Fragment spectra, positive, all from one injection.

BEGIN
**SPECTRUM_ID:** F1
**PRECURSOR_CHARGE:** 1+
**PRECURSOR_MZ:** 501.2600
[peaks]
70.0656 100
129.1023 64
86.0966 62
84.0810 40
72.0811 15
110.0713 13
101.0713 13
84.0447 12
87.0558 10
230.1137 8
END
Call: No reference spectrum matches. Formula: undetermined. Low-mass fragments fit 110.0713 C5H8N3+, 101.0713 C4H9N2O+, 87.0558 C3H7N2O+, 86.0966 C5H12N+, 84.0810 C5H10N+, 84.0447 C4H6NO+, 72.0811 C4H10N+, 70.0656 C4H8N+. Eluted at 0.8 min.

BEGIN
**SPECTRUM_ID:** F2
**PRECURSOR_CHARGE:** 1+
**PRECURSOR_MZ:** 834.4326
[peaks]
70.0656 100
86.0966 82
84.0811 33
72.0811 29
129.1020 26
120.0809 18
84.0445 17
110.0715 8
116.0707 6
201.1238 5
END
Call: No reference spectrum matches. Formula: undetermined. Low-mass fragments fit 120.0809 C8H10N+, 116.0707 C5H10NO2+, 110.0715 C5H8N3+, 86.0966 C5H12N+, 84.0811 C5H10N+, 84.0445 C4H6NO+, 72.0811 C4H10N+, 70.0656 C4H8N+. Eluted at 3.5 min.

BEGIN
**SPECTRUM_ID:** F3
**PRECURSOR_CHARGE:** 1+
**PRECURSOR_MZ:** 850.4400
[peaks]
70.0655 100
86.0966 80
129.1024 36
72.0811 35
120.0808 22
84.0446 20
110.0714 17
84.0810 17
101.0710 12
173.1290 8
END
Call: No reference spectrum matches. Formula: undetermined. Low-mass fragments fit 173.1290 C8H17N2O2+, 120.0808 C8H10N+, 110.0714 C5H8N3+, 101.0710 C4H9N2O+, 86.0966 C5H12N+, 84.0810 C5H10N+, 84.0446 C4H6NO+, 72.0811 C4H10N+, 70.0655 C4H8N+. Eluted at 3.6 min.

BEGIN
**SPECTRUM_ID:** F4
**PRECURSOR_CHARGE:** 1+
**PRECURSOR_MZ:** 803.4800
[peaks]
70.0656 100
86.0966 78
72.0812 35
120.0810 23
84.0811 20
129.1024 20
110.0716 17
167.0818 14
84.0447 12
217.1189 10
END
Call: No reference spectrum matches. Formula: undetermined. Low-mass fragments fit 167.0818 C8H11N2O2+, 120.0810 C8H10N+, 110.0716 C5H8N3+, 86.0966 C5H12N+, 84.0811 C5H10N+, 84.0447 C4H6NO+, 72.0812 C4H10N+, 70.0656 C4H8N+. Eluted at 3.7 min.

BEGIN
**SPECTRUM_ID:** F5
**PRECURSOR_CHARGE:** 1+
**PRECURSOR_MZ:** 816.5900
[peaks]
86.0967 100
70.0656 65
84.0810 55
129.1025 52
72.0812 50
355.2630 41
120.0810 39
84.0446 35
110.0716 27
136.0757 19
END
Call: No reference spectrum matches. Formula: undetermined. Low-mass fragments fit 136.0757 C8H10NO+, 120.0810 C8H10N+, 110.0716 C5H8N3+, 86.0967 C5H12N+, 84.0810 C5H10N+, 84.0446 C4H6NO+, 72.0812 C4H10N+, 70.0656 C4H8N+. Eluted at 4.6 min.

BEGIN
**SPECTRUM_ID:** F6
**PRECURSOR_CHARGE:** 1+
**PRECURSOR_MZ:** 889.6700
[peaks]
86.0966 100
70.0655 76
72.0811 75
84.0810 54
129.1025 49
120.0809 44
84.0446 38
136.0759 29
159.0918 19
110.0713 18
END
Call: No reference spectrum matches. Formula: undetermined. Low-mass fragments fit 159.0918 C10H11N2+, 136.0759 C8H10NO+, 120.0809 C8H10N+, 110.0713 C5H8N3+, 86.0966 C5H12N+, 84.0810 C5H10N+, 84.0446 C4H6NO+, 72.0811 C4H10N+, 70.0655 C4H8N+. Eluted at 4.9 min.

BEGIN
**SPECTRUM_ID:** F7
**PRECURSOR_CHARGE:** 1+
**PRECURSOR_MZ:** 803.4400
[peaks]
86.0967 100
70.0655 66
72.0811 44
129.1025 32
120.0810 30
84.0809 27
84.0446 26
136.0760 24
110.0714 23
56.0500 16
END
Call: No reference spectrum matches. Formula: undetermined. Low-mass fragments fit 136.0760 C8H10NO+, 120.0810 C8H10N+, 110.0714 C5H8N3+, 86.0967 C5H12N+, 84.0809 C5H10N+, 84.0446 C4H6NO+, 72.0811 C4H10N+, 70.0655 C4H8N+, 56.0500 C3H6N+. Eluted at 5.4 min.

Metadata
Species: Mus musculus
Acquired on: Q Exactive
Extract: methanol-water (1:1)
Method: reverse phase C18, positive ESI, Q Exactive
Title: ABX 3D Mouse Plates 1-16
Keywords: 3DMouse
Repository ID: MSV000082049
